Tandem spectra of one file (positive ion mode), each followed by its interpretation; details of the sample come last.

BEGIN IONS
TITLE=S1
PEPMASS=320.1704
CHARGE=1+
83.0493 11 C5H7O+
95.0126 11 C5H3O2+
97.0288 15 C5H5O2+
99.0440 16 C5H7O2+
111.0439 17 C6H7O2+
113.0595 11 C6H9O2+
115.0392 11 C5H7O3+
120.0808 11 C8H10N+
124.0391 12 C6H6NO2+
127.0392 20 C6H7O3+
129.0544 56 C6H9O3+
137.0595 38 C8H9O2+
140.0344 11 C6H6NO3+
142.0496 12 C6H8NO3+
157.0498 49 C7H9O4+
157.0760 17
159.0654 14 C7H11O4+
175.0870 12
182.0461 33
201.1125 33 C10H17O4+
210.0397 50
238.1075 37 C12H16NO4+ loss of C2H10O3
243.0860 100 C11H15O6+ loss of C3H11NO
246.0754 71
274.0717 75
285.0969 43
302.1503 21
320.1687 11 precursor
END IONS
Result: Tentative composition C14H26NO7+. This scan alone may not settle the call. Confidence 0.79. tR 5.6 min.

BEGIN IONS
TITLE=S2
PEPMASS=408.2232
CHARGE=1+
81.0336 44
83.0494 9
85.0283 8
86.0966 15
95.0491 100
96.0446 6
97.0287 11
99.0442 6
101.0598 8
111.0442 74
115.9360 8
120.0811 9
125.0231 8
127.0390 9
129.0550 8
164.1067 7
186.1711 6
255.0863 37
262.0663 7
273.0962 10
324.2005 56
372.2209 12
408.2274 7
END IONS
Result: Tentative formulas, best first: C18H34NO9+ (score 0.70, explains 83%); C19H38NO4S2+ (score 0.26, explains 83%). Assuming C18H34NO9+: assigned ions: 324.2005 C14H30NO7+, 164.1067 C10H14NO+, 129.0550 C6H9O3+, 127.0390 C6H7O3+, 125.0231 C6H5O3+, 111.0442 C6H7O2+, 101.0598 C5H9O2+, 99.0442 C5H7O2+, 97.0287 C5H5O2+, 95.0491 C6H7O+, 85.0283 C4H5O2+, 83.0494 C5H7O+, 81.0336 C5H5O+. tR 5.6 min.

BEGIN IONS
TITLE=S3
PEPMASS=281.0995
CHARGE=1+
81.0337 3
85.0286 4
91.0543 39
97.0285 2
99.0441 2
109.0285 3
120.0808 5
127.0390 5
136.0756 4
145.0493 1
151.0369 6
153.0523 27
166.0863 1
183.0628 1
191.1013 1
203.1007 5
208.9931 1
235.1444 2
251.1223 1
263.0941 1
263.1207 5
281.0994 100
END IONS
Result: By mass alone: 120.0808 C8H10N+, 109.0285 C6H5O2+, 99.0441 C5H7O2+, 97.0285 C5H5O2+, 91.0543 C7H7+, 85.0286 C4H5O2+, 81.0337 C5H5O+. tR 5.6 min.

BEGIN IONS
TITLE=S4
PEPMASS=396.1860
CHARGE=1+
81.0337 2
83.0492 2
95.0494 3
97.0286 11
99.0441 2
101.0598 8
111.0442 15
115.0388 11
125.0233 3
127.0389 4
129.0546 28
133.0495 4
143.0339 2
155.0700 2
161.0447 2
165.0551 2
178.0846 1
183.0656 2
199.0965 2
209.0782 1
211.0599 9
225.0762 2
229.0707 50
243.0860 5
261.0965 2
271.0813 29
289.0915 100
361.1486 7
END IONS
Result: By mass alone: 115.0388 C5H7O3+, 111.0442 C6H7O2+, 101.0598 C5H9O2+, 97.0286 C5H5O2+. tR 5.7 min.

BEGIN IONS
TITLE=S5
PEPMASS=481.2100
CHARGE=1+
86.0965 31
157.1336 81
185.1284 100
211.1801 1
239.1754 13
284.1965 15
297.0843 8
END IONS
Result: By mass alone: 157.1336 C8H17N2O+, 86.0965 C5H12N+. tR 5.8 min.

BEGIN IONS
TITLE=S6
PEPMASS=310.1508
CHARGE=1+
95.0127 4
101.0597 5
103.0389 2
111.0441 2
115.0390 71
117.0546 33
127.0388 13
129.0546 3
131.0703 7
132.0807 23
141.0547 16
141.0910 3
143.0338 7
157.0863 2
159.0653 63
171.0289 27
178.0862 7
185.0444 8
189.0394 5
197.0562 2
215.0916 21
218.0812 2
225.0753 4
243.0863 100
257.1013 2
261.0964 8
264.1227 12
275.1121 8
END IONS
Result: By mass alone: 132.0807 C9H10N+, 131.0703 C6H11O3+, 117.0546 C5H9O3+, 115.0390 C5H7O3+. tR 5.8 min.

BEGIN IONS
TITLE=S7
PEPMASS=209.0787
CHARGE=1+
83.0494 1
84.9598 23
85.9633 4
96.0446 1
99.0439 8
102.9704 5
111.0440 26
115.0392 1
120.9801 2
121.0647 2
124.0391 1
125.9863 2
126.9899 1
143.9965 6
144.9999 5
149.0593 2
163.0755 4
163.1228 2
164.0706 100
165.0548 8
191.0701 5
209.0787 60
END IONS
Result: Ion formula C9H14NaO4+; adduct and structure open. Another ion of the same compound would help confirm this. Much of the strong signal is not assigned to this ion. tR 5.7 min.

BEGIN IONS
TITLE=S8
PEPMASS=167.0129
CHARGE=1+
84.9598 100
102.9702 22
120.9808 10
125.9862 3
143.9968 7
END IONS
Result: Reads as inorganic or metal-containing ion. Confidence 0.80. tR 5.7 min.

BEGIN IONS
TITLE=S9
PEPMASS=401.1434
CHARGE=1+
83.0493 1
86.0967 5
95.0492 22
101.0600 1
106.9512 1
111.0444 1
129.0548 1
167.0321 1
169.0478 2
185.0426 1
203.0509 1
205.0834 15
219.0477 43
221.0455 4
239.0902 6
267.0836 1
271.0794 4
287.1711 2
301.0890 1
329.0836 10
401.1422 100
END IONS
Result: Neutral losses: C6H10O5 to 239.0902. By mass alone: 95.0492 C6H7O+, 86.0967 C5H12N+. tR 5.6 min.

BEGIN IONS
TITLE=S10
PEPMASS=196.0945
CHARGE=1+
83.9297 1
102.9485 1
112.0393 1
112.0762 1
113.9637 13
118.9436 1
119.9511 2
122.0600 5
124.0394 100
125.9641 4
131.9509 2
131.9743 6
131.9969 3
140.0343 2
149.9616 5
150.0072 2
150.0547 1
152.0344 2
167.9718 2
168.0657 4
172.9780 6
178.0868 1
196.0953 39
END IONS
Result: Ion formula C8H15NNaO3+; adduct and structure open. Another ion of the same compound would help confirm this. tR 5.8 min.

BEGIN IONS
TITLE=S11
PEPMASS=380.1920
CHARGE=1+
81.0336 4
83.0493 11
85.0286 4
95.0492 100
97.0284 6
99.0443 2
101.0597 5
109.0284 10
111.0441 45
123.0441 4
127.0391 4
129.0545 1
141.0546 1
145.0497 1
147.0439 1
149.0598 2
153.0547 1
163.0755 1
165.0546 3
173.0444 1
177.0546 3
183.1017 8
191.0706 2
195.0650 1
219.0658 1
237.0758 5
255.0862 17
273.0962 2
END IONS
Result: Tentative formulas, best first: C16H30NO9+ (score 0.60, explains 86%). Top candidate: [M+NH4]+ of C16H26O9. Assuming C16H30NO9+: main product ions: 183.1017 C10H15O3+, 111.0441 C6H7O2+, 109.0284 C6H5O2+, 101.0597 C5H9O2+, 97.0284 C5H5O2+, 95.0492 C6H7O+, 83.0493 C5H7O+, 81.0336 C5H5O+. tR 5.6 min.

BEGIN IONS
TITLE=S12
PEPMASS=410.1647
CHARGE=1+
83.0494 7 C5H7O+
85.0285 5 C4H5O2+
99.0440 8 C5H7O2+
101.0235 7 C4H5O3+
101.0597 23 C5H9O2+
111.0440 39 C6H7O2+
127.0387 9 C6H7O3+
129.0183 12 C5H5O4+
129.0546 100 C6H9O3+
139.0390 5 C7H7O3+
157.0132 7 C6H5O5+
159.0653 30 C7H11O4+
169.0497 13 C8H9O4+
171.0653 5 C8H11O4+
183.0652 11 C9H11O4+
199.0586 7
201.0759 5 C9H13O5+
211.0602 9 C10H11O5+
229.0708 37 C10H13O6+
239.0546 11
247.0815 14 C10H15O7+
257.0664 8
267.0492 6
285.0603 26
303.0710 28
339.1089 5 C16H19O8+ loss of H9NO3
357.1182 42 C16H21O9+ loss of 2 H2O + NH3
375.1295 15 C16H23O10+ loss of H2O + NH3
END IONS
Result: C16H28NO11+; most likely C16H24O11 as [M+NH4]+. No structure assigned. Confidence 0.82. tR 5.8 min.

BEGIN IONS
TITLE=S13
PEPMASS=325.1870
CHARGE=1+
86.0966 1
138.1023 5 C7H12N3+
139.0863 1
166.0976 71 C8H12N3O+
212.1028 6 C9H14N3O3+
279.1334 2
279.1815 13 C14H23N4O2+ loss of CH2O2
325.1869 100 precursor
END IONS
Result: C15H25N4O4+; most likely C15H24N4O4 as [M+H]+. No structure assigned. Class: Carboxylic acids and derivatives. Confidence 0.89. tR 5.7 min.

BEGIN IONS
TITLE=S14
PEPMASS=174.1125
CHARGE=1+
86.0965 100 C5H12N+ loss of C3H4O3
114.0914 5 C6H12NO+ loss of C2H4O2
128.1070 23 C7H14NO+ loss of CH2O2
132.1019 33 C6H14NO2+ loss of C2H2O
END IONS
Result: [M+H]+ of C8H15NO3; a weak lead is N-acetyl-l-leucine, CC(=O)NC(CC(C)C)C(=O)O or something close to it. Class: Carboxylic acids and derivatives. Confidence 0.56. tR 5.7 min.
Candidates for C8H15NO3 [M+H]+, with the chance of each: N-acetyl-l-leucine, CC(=O)NC(CC(C)C)C(=O)O, p=0.56 | N-Acetyl-allo-isoleucine, CCC(C)C(NC(C)=O)C(=O)O, p=0.06 | something else, p=0.38

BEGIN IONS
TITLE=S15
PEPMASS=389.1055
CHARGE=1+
183.0628 93 C7H12NaO4+
229.0320 25 C7H10NaO7+
246.1334 1
329.0832 2
371.0948 2
389.1053 100 precursor
END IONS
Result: C14H22NaO11+; most likely C14H22O11 as [M+Na]+. No structure assigned. Confidence 0.82. tR 5.9 min.

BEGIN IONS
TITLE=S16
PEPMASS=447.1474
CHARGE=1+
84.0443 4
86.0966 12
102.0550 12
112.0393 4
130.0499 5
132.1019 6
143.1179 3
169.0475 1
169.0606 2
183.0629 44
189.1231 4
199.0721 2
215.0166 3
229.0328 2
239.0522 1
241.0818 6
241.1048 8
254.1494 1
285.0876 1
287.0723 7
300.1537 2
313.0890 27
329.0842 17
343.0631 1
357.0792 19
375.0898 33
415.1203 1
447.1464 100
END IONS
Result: By mass alone: 130.0499 C5H8NO3+, 112.0393 C5H6NO2+, 102.0550 C4H8NO2+, 86.0966 C5H12N+, 84.0443 C4H6NO+. tR 5.6 min.

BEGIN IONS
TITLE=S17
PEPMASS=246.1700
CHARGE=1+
83.0493 17 C5H7O+
95.0493 50 C6H7O+
98.0601 11 C5H8NO+
99.0441 8 C5H7O2+
100.0393 29 C4H6NO2+
100.0472 6
101.0232 7 C4H5O3+
101.0598 6 C5H9O2+
111.0441 100 C6H7O2+
112.0759 9 C6H10NO+
114.0550 52 C5H8NO2+
126.0550 29 C6H8NO2+
126.0919 8 C7H12NO+
127.0587 6
128.0599 24
128.0707 9 C6H10NO2+
130.0650 5
154.0864 52
172.0609 8
173.0635 11
174.0648 44
182.0811 40
186.1120 36 C9H16NO3+ loss of C3H8O
186.1491 5 C10H20NO2+ loss of C2H4O2
200.0919 30
200.1284 19 C10H18NO3+ loss of C2H6O
228.0877 8
246.1706 23 precursor
END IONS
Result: Tentative composition C12H24NO4+. Confidence 0.64. tR 5.8 min.

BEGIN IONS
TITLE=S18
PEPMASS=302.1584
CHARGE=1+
86.0965 27 C5H12N+
101.0598 3
106.9744 2
111.0441 45 C6H7O2+
113.0594 3
127.0395 4
129.0546 100 C6H9O3+
132.1019 4
143.1171 3
153.0189 2
170.0449 3
170.0813 3
184.0585 3
197.0800 2
228.1230 5 C11H18NO4+ loss of C3H6O2
238.1077 3
239.0918 4 C12H15O5+ loss of C2H9NO
256.1178 5 C12H18NO5+ loss of C2H6O
257.1021 69 C12H17O6+ loss of C2H7N
274.1317 2
284.1127 5
302.1592 51 precursor
END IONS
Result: Tentative composition C14H24NO6+. Another ion of the same compound would help confirm this. Confidence 0.52. tR 5.8 min.

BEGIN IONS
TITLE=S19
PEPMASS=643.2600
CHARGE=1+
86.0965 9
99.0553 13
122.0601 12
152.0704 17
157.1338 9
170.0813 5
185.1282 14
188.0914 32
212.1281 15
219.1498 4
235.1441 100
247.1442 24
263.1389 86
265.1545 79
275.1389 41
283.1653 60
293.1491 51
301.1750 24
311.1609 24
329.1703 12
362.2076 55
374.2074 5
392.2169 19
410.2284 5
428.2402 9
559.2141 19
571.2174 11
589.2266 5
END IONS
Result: By mass alone: 157.1338 C8H17N2O+, 122.0601 C7H8NO+, 99.0553 C4H7N2O+, 86.0965 C5H12N+. tR 5.8 min.

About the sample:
Organism: Serratia plymuthica
Acquired on: Q-Exactive
Preparation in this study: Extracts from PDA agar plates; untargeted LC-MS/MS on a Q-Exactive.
Treatment: monoculture
Medium: PDA agar
Title: Fusarium - Serratia Interaction
MassIVE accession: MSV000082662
